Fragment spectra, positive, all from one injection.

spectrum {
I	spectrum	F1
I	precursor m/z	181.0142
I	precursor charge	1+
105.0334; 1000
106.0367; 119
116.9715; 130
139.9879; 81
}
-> Reads as inorganic or metal-containing ion. This scan alone may not settle the call. Elutes at 10.6 min.

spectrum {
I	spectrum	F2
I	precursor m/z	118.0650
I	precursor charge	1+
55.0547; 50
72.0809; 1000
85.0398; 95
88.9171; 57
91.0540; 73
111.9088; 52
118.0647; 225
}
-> Ion formula probably C8H8N+. This scan alone may not settle the call. Some main peaks are unassigned, so the spectrum may be mixed. Elutes at 10.7 min.

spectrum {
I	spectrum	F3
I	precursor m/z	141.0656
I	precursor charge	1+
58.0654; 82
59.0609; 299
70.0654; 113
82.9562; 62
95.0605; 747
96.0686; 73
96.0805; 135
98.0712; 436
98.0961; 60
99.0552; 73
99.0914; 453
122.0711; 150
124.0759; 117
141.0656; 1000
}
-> Neutral losses: CH2O2 to 95.0605. Likely formula C6H8N2O2 ([M+H]+, ion C6H9N2O2+). Elutes at 10.7 min.

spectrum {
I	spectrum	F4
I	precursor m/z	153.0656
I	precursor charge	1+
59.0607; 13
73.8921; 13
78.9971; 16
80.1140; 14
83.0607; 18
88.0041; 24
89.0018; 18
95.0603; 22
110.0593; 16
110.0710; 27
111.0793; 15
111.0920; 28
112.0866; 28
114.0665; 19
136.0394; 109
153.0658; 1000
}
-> Neutral losses: NH3 to 136.0394, HNCO to 110.0593. Likely formula C7H8N2O2 ([M+H]+, ion C7H9N2O2+). Elutes at 10.7 min.

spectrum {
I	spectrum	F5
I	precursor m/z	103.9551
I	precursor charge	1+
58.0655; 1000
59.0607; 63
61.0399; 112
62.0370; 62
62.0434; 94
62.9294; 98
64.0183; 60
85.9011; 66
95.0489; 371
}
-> No formula scored well. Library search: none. Elutes at 10.8 min.

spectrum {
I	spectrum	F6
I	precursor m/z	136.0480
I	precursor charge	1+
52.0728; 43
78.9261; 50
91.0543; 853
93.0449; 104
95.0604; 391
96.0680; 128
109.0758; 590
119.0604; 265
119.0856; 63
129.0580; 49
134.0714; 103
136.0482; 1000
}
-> Ion formula C4H7N3NaO+; adduct and structure open. Another ion of the same compound would help confirm this. Elutes at 10.8 min.

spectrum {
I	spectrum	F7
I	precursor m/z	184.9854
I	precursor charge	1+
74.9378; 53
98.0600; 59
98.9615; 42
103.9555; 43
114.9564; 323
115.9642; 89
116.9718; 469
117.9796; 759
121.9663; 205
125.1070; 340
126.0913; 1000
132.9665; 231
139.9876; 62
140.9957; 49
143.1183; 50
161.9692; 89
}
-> Reads as inorganic or metal-containing ion. Elutes at 11.0 min.

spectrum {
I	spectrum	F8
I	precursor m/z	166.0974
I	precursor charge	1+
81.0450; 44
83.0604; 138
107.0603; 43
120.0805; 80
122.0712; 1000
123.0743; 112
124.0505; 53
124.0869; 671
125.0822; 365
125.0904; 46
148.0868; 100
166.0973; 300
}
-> Neutral losses: H2O to 148.0868, C2H2O to 124.0869. Likely formula C8H11N3O ([M+H]+, ion C8H12N3O+). Elutes at 11.0 min.
Ranked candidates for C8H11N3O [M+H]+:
  N-[(2-methylpyrimidin-4-yl)methyl]acetamide, CC(=O)NCc1ccnc(C)n1: 0.05
  CC(=O)Cc1cnc(C)nc1N (in silico): 0.05
  Cc1ncc(CCC=O)c(N)n1 (in silico): 0.03
  not listed: 0.87

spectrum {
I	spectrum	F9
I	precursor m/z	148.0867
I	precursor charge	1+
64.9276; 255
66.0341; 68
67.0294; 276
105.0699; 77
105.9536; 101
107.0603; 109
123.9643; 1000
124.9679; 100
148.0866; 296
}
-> Ion formula probably C8H10N3+. Some main peaks are unassigned, so the spectrum may be mixed. Elutes at 11.0 min.

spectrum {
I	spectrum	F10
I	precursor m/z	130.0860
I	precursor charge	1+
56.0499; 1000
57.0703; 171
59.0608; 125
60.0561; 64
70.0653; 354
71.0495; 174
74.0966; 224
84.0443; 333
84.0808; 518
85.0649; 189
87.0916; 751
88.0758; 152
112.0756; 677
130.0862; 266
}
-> Neutral losses: H2O to 112.0756, CH2O2 to 84.0808, C2H6O to 84.0443, C2H4O2 to 70.0653. Likely formula C6H11NO2 ([M+H]+, ion C6H12NO2+). Elutes at 11.1 min.

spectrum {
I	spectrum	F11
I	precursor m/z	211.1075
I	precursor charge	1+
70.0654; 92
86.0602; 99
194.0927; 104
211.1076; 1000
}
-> Likely formula C10H14N2O3 ([M+H]+, ion C10H15N2O3+). Elutes at 11.1 min.
Ranked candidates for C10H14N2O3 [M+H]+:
  Cyclic-Pro-hyp, O=C1C2CC(O)CN2C(=O)C2CCCN12: 0.43
  Pelopurin A, O=C1C2CCCN2C(=O)C2(O)CCCN12: 0.05
  not listed: 0.52

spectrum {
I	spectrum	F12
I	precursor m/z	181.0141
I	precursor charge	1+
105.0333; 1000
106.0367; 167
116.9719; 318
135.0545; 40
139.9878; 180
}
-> Reads as inorganic or metal-containing ion. This scan alone may not settle the call. Elutes at 11.1 min.

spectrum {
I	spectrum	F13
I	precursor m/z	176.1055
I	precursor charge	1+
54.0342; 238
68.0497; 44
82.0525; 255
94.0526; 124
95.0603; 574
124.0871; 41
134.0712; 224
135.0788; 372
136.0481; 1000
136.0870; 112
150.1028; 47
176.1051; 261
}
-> Ion formula probably C11H14NO+. This spectrum alone may not be enough to confirm it. Some main peaks are unassigned, so the spectrum may be mixed. Elutes at 11.2 min.

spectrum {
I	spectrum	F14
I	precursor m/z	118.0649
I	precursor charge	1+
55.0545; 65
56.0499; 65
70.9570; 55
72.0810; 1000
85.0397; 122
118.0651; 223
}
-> Ion formula C8H8N+; adduct and structure open. This scan alone may not settle the call. Some main peaks are unassigned, so the spectrum may be mixed. Elutes at 11.2 min.

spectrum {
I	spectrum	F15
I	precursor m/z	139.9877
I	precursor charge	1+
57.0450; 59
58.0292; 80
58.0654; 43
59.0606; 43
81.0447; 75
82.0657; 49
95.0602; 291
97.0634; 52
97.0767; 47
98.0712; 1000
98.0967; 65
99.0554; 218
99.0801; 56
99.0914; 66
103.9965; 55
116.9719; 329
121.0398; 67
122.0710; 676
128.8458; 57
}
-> No formula scored well. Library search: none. Elutes at 11.2 min.

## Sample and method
Acquired on: Q Exactive
Study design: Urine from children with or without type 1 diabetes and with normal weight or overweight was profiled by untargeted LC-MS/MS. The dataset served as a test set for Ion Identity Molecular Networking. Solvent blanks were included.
Method: C18 RP-UHPLC, positive mode, Q Exactive
Run type: blank
Dataset: IIN - Seed Urine Data
MassIVE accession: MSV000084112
